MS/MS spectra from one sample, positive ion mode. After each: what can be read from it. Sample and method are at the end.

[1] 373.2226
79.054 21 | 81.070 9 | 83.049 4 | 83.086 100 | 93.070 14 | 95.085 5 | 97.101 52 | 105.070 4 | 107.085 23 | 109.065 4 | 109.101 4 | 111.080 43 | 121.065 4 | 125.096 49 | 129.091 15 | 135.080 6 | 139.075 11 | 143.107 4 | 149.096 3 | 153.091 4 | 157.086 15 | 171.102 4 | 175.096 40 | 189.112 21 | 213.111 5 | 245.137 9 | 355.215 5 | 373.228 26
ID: Tentative composition C19H33O7+. A better scan would help confirm this. RT = 3.9 min.
Peak assignments: m/z 79.054 C6H7+; m/z 81.070 C6H9+; m/z 83.086 C6H11+; m/z 93.070 C7H9+; m/z 95.085 C7H11+; m/z 97.101 C7H13+; m/z 105.070 C8H9+; m/z 107.085 C8H11+; m/z 109.065 C7H9O+; m/z 111.080 C7H11O+; m/z 121.065 C8H9O+; m/z 129.091 C7H13O2+; m/z 139.075 C8H11O2+; m/z 143.107 C8H15O2+; m/z 153.091 C9H13O2+; m/z 157.086 C8H13O3+; m/z 171.102 C9H15O3+; m/z 175.096 C8H15O4+ loss of C11H18O3; m/z 189.112 C9H17O4+ loss of C10H16O3

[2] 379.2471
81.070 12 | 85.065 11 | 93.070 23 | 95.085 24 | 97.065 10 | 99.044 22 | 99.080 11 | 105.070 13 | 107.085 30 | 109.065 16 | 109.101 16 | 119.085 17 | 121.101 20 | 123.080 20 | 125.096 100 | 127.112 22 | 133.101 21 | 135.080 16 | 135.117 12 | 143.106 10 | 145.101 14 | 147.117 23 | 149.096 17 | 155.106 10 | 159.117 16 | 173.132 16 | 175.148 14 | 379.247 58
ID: Ion C22H35O5+, likely [M+H]+ of C22H34O5; structure open. RT = 3.9 min.
Peak assignments: m/z 81.070 C6H9+; m/z 85.065 C5H9O+; m/z 93.070 C7H9+; m/z 95.085 C7H11+; m/z 97.065 C6H9O+; m/z 99.044 C5H7O2+; m/z 99.080 C6H11O+; m/z 105.070 C8H9+; m/z 107.085 C8H11+; m/z 109.065 C7H9O+; m/z 109.101 C8H13+; m/z 119.085 C9H11+; m/z 127.112 C8H15O+; m/z 135.117 C10H15+; m/z 143.106 C8H15O2+; m/z 145.101 C11H13+; m/z 147.117 C11H15+; m/z 149.096 C10H13O+; m/z 155.106 C9H15O2+; m/z 159.117 C12H15+; m/z 173.132 C13H17+; m/z 175.148 C13H19+; m/z 379.247 C22H35O5+ (precursor)

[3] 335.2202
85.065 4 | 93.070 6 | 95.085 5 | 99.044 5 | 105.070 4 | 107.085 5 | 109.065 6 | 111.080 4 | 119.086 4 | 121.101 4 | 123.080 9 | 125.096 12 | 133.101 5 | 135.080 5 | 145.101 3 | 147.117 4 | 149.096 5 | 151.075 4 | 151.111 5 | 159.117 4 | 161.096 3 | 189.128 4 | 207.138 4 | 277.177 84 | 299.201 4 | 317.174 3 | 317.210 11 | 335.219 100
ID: Tentative composition C20H31O4+. A better scan would help confirm this. RT = 3.9 min

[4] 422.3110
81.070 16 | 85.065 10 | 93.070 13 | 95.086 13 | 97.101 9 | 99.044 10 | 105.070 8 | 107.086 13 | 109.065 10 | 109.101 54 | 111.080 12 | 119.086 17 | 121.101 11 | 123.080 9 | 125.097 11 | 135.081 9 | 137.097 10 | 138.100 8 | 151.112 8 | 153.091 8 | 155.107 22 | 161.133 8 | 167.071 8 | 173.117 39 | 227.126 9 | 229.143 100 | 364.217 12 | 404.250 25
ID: Tentative composition C21H44NO7+. RT = 4.0 min.
Peak assignments: m/z 81.070 C6H9+; m/z 85.065 C5H9O+; m/z 93.070 C7H9+; m/z 95.086 C7H11+; m/z 97.101 C7H13+; m/z 99.044 C5H7O2+; m/z 105.070 C8H9+; m/z 107.086 C8H11+; m/z 109.065 C7H9O+; m/z 109.101 C8H13+; m/z 111.080 C7H11O+; m/z 119.086 C9H11+; m/z 137.097 C9H13O+; m/z 151.112 C10H15O+; m/z 153.091 C9H13O2+; m/z 155.107 C9H15O2+; m/z 167.071 C9H11O3+; m/z 173.117 C9H17O3+; m/z 229.143 C12H21O4+ loss of C9H23NO3

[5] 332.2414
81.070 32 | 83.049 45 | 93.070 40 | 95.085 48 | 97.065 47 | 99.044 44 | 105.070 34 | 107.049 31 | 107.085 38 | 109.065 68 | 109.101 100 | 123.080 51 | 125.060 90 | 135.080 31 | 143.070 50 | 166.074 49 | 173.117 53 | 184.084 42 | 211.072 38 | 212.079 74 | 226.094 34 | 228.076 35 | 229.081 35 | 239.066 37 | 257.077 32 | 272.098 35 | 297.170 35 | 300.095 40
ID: Ion C17H34NO5+, likely [M+NH4]+ of C17H30O5; structure open. RT = 3.9 min.
Peak assignments: m/z 81.070 C6H9+; m/z 83.049 C5H7O+; m/z 93.070 C7H9+; m/z 95.085 C7H11+; m/z 97.065 C6H9O+; m/z 99.044 C5H7O2+; m/z 105.070 C8H9+; m/z 107.049 C7H7O+; m/z 107.085 C8H11+; m/z 109.065 C7H9O+; m/z 109.101 C8H13+; m/z 125.060 C7H9O2+; m/z 143.070 C7H11O3+ loss of C10H23NO2; m/z 173.117 C9H17O3+ loss of C8H17NO2

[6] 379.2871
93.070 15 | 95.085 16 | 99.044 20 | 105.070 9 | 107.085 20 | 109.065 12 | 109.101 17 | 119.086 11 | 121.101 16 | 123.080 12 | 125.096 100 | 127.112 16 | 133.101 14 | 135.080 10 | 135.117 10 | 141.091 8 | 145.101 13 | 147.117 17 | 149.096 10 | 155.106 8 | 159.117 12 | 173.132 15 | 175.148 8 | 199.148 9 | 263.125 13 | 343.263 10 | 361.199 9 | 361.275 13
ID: Formula candidates: C20H43O4S+ 0.89. The first would be C20H42O4S as [M+H]+. Assuming C20H43O4S+: assigned ions: 175.148 C13H19+, 173.132 C13H17+, 159.117 C12H15+, 155.106 C9H15O2+, 149.096 C10H13O+, 147.117 C11H15+, 145.101 C11H13+, 141.091 C8H13O2+, 135.117 C10H15+, 127.112 C8H15O+, 119.086 C9H11+, 109.101 C8H13+, 109.065 C7H9O+, 107.085 C8H11+, 105.070 C8H9+, 99.044 C5H7O2+, 95.085 C7H11+, 93.070 C7H9+. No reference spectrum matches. RT = 3.8 min

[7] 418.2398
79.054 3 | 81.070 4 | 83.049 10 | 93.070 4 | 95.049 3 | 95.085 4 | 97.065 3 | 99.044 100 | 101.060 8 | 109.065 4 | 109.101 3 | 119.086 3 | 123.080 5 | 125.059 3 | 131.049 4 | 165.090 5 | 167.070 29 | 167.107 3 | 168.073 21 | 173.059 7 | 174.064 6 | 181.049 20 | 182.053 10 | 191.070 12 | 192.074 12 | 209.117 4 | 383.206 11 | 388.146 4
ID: Small ions: 101.060 C5H9O2+, 99.044 C5H7O2+, 83.049 C5H7O+. No confident formula. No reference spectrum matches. RT = 3.9 min

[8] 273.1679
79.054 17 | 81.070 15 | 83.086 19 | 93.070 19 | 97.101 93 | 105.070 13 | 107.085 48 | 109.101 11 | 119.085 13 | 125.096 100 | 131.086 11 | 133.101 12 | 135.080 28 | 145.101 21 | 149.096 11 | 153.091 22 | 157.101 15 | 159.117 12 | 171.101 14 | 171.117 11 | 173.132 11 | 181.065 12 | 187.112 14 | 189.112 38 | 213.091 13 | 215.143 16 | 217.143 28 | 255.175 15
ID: Tentative composition C14H25O5+. RT = 4.0 min.
Peak assignments: m/z 79.054 C6H7+ loss of C8H18O5; m/z 81.070 C6H9+ loss of C8H16O5; m/z 83.086 C6H11+ loss of C8H14O5; m/z 93.070 C7H9+ loss of C7H16O5; m/z 97.101 C7H13+ loss of C7H12O5; m/z 105.070 C8H9+ loss of C6H16O5; m/z 107.085 C8H11+ loss of C6H14O5; m/z 109.101 C8H13+ loss of C6H12O5; m/z 119.085 C9H11+ loss of C5H14O5; m/z 131.086 C10H11+ loss of C4H14O5; m/z 145.101 C11H13+ loss of C3H12O5; m/z 149.096 C10H13O+ loss of C4H12O4; m/z 153.091 C9H13O2+ loss of C5H12O3; m/z 157.101 C12H13+ loss of C2H12O5; m/z 159.117 C12H15+ loss of C2H10O5; m/z 171.101 C9H15O3+ loss of C5H10O2; m/z 171.117 C13H15+ loss of CH10O5; m/z 173.132 C13H17+ loss of CH8O5; m/z 187.112 C13H15O+ loss of CH10O4; m/z 189.112 C9H17O4+ loss of C5H8O; m/z 217.143 C11H21O4+ loss of C3H4O

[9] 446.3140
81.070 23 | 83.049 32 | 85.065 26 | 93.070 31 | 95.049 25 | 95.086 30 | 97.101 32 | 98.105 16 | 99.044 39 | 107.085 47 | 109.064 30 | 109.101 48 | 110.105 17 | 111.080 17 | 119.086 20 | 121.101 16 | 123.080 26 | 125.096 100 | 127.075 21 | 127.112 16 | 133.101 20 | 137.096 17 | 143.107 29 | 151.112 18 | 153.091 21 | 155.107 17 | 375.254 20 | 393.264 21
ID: Small ions: 155.107 C9H15O2+, 151.112 C10H15O+, 143.107 C8H15O2+, 137.096 C9H13O+, 127.112 C8H15O+, 127.075 C7H11O2+, 119.086 C9H11+, 111.080 C7H11O+, 109.101 C8H13+, 109.064 C7H9O+, 107.085 C8H11+, 99.044 C5H7O2+, 97.101 C7H13+, 95.086 C7H11+, 95.049 C6H7O+, 93.070 C7H9+, 85.065 C5H9O+, 83.049 C5H7O+, 81.070 C6H9+. No confident formula. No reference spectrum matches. RT = 4.0 min

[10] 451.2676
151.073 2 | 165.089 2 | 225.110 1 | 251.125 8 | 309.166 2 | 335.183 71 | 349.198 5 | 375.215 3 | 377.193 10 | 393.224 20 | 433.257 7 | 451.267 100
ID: Mass differences fit H2O to 433.257. Formula candidates: C23H40NaO7+ 0.41. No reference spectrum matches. RT = 4.0 min

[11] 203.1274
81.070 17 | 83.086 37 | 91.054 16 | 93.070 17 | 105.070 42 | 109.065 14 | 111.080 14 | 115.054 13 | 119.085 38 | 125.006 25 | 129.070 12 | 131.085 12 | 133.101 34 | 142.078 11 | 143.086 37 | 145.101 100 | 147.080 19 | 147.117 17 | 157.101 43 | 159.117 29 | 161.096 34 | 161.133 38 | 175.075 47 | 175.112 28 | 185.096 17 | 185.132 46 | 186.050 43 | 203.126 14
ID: Tentative composition C10H19O4+. A better scan would help confirm this. RT = 3.9 min

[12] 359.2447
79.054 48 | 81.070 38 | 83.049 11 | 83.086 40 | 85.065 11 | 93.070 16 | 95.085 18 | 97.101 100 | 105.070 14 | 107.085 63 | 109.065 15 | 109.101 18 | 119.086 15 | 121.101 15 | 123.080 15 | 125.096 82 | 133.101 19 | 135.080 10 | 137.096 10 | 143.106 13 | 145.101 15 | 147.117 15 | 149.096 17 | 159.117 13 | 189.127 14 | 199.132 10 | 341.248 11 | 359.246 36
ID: Small ions: 159.117 C12H15+, 149.096 C10H13O+, 147.117 C11H15+, 145.101 C11H13+, 143.106 C8H15O2+, 137.096 C9H13O+, 119.086 C9H11+, 109.101 C8H13+, 109.065 C7H9O+, 107.085 C8H11+, 105.070 C8H9+, 97.101 C7H13+, 95.085 C7H11+, 93.070 C7H9+, 85.065 C5H9O+, 83.086 C6H11+, 83.049 C5H7O+, 81.070 C6H9+, 79.054 C6H7+. Formula candidates: C20H31N4O2+ 0.12. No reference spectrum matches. RT = 4.0 min

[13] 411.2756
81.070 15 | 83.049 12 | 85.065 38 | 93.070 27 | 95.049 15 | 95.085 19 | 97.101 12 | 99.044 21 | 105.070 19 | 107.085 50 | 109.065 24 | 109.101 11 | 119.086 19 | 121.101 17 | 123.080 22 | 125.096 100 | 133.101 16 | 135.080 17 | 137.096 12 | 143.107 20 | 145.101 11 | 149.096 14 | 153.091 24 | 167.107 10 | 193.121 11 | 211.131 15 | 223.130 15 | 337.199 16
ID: Tentative composition C23H39O6+. Another ion of the same compound would help confirm this. RT = 4.0 min.
Peak assignments: m/z 81.070 C6H9+; m/z 83.049 C5H7O+; m/z 85.065 C5H9O+; m/z 93.070 C7H9+; m/z 95.049 C6H7O+; m/z 95.085 C7H11+; m/z 97.101 C7H13+; m/z 99.044 C5H7O2+; m/z 105.070 C8H9+; m/z 107.085 C8H11+; m/z 109.065 C7H9O+; m/z 109.101 C8H13+; m/z 119.086 C9H11+; m/z 137.096 C9H13O+; m/z 143.107 C8H15O2+; m/z 145.101 C11H13+; m/z 149.096 C10H13O+; m/z 153.091 C9H13O2+; m/z 167.107 C10H15O2+; m/z 193.121 C12H17O2+

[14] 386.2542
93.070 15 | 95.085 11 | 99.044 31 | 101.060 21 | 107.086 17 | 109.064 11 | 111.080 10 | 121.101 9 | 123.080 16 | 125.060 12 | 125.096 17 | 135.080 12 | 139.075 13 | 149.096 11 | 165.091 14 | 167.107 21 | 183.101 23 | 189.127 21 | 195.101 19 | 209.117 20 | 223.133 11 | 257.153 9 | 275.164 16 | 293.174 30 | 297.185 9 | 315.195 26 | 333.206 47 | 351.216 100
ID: Tentative composition C20H36NO6+. RT = 4.0 min.
Peak assignments: m/z 93.070 C7H9+; m/z 95.085 C7H11+; m/z 99.044 C5H7O2+; m/z 101.060 C5H9O2+; m/z 107.086 C8H11+; m/z 109.064 C7H9O+; m/z 111.080 C7H11O+; m/z 125.060 C7H9O2+; m/z 139.075 C8H11O2+; m/z 149.096 C10H13O+; m/z 165.091 C10H13O2+; m/z 167.107 C10H15O2+; m/z 183.101 C10H15O3+; m/z 189.127 C13H17O+ loss of C7H19NO5; m/z 195.101 C11H15O3+ loss of C9H21NO3; m/z 209.117 C12H17O3+ loss of C8H19NO3; m/z 223.133 C13H19O3+ loss of C7H17NO3; m/z 257.153 C17H21O2+ loss of C3H15NO4; m/z 275.164 C17H23O3+ loss of C3H13NO3; m/z 293.174 C17H25O4+ loss of C3H11NO2; m/z 297.185 C20H25O2+ loss of H11NO4; m/z 315.195 C20H27O3+ loss of H9NO3; m/z 333.206 C20H29O4+ loss of 2 H2O + NH3; m/z 351.216 C20H31O5+ loss of H2O + NH3

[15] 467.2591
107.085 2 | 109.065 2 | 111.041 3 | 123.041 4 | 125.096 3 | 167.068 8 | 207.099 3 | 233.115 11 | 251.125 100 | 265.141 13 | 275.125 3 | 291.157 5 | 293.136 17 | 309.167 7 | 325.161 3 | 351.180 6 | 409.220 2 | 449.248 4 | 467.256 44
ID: Tentative composition C23H40NaO8+. A better scan would help confirm this. RT = 4.0 min.
Peak assignments: m/z 167.068 C7H12NaO3+; m/z 233.115 C12H18NaO3+; m/z 251.125 C12H20NaO4+; m/z 265.141 C13H22NaO4+; m/z 291.157 C15H24NaO4+ loss of C8H16O4; m/z 293.136 C14H22NaO5+ loss of C9H18O3; m/z 309.167 C15H26NaO5+ loss of C8H14O3; m/z 467.256 C23H40NaO8+ (precursor)

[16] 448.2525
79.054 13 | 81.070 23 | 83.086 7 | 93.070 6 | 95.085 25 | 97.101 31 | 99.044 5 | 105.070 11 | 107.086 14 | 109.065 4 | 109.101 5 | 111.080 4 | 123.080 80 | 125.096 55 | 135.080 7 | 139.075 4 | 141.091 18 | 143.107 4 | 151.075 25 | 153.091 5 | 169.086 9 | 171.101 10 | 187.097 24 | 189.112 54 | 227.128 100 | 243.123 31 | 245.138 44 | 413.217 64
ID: Tentative composition C21H38NO9+. RT = 4.1 min.
Peak assignments: m/z 79.054 C6H7+; m/z 81.070 C6H9+; m/z 83.086 C6H11+; m/z 93.070 C7H9+; m/z 95.085 C7H11+; m/z 97.101 C7H13+; m/z 99.044 C5H7O2+; m/z 105.070 C8H9+; m/z 107.086 C8H11+; m/z 109.101 C8H13+; m/z 139.075 C8H11O2+; m/z 141.091 C8H13O2+; m/z 151.075 C9H11O2+; m/z 153.091 C9H13O2+; m/z 169.086 C9H13O3+; m/z 171.101 C9H15O3+; m/z 187.097 C9H15O4+; m/z 189.112 C9H17O4+; m/z 227.128 C12H19O4+; m/z 243.123 C12H19O5+; m/z 245.138 C12H21O5+; m/z 413.217 C21H33O8+ loss of H2O + NH3

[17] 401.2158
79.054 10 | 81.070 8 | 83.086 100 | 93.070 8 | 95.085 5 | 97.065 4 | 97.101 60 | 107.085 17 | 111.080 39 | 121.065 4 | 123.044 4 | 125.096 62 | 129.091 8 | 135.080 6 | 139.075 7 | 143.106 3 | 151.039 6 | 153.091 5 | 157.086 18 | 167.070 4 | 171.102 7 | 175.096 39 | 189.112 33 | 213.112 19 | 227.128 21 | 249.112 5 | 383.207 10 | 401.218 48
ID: Tentative composition C20H33O8+. RT = 4.1 min.
Peak assignments: m/z 79.054 C6H7+; m/z 81.070 C6H9+; m/z 83.086 C6H11+; m/z 93.070 C7H9+; m/z 95.085 C7H11+; m/z 97.101 C7H13+; m/z 107.085 C8H11+; m/z 111.080 C7H11O+; m/z 123.044 C7H7O2+; m/z 129.091 C7H13O2+; m/z 139.075 C8H11O2+; m/z 151.039 C8H7O3+; m/z 153.091 C9H13O2+; m/z 157.086 C8H13O3+; m/z 171.102 C9H15O3+; m/z 175.096 C8H15O4+; m/z 189.112 C9H17O4+; m/z 213.112 C11H17O4+ loss of C9H16O4; m/z 227.128 C12H19O4+ loss of C8H14O4; m/z 383.207 C20H31O7+ loss of H2O; m/z 401.218 C20H33O8+ (precursor)

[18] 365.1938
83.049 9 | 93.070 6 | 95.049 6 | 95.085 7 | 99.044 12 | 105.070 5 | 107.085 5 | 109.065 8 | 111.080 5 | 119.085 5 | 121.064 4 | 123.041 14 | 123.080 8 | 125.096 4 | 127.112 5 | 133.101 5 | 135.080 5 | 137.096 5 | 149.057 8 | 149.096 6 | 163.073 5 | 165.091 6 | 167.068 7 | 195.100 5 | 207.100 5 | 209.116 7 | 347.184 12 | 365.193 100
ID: Tentative composition C18H30NaO6+. A better scan would help confirm this. RT = 3.9 min.
Peak assignments: m/z 83.049 C5H7O+; m/z 93.070 C7H9+; m/z 95.049 C6H7O+; m/z 95.085 C7H11+; m/z 99.044 C5H7O2+; m/z 105.070 C8H9+; m/z 107.085 C8H11+; m/z 109.065 C7H9O+; m/z 111.080 C7H11O+; m/z 119.085 C9H11+; m/z 121.064 C8H9O+; m/z 123.041 C5H8NaO2+; m/z 127.112 C8H15O+; m/z 137.096 C9H13O+; m/z 149.057 C7H10NaO2+; m/z 149.096 C10H13O+; m/z 163.073 C8H12NaO2+; m/z 165.091 C10H13O2+; m/z 167.068 C7H12NaO3+ loss of C11H18O3; m/z 209.116 C10H18NaO3+ loss of C8H12O3; m/z 347.184 C18H28NaO5+ loss of H2O; m/z 365.193 C18H30NaO6+ (precursor)

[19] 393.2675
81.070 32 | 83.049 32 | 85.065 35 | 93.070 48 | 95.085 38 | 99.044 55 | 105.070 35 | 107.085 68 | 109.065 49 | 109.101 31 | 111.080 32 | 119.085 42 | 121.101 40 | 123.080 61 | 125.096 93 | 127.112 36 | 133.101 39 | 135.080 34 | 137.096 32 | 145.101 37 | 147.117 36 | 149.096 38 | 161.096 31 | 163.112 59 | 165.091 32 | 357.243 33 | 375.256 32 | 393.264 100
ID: Mass differences fit H2O to 375.256. Formula candidates: C20H41O5S+ 0.85. The first would be C20H40O5S as [M+H]+. Assuming C20H41O5S+: fragments: 375.256 C20H39O4S+, 165.091 C10H13O2+, 163.112 C11H15O+, 161.096 C11H13O+, 149.096 C10H13O+, 147.117 C11H15+, 145.101 C11H13+, 137.096 C9H13O+, 127.112 C8H15O+, 119.085 C9H11+, 111.080 C7H11O+, 109.101 C8H13+, 109.065 C7H9O+, 107.085 C8H11+, 105.070 C8H9+, 99.044 C5H7O2+, 95.085 C7H11+, 93.070 C7H9+, 85.065 C5H9O+, 83.049 C5H7O+, 81.070 C6H9+. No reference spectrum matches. RT = 4.0 min

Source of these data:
Species named by the depositors: Homo sapiens
Acquired on: Q Exactive
Sample: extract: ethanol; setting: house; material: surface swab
Dataset: Homechem LCMS data
Repository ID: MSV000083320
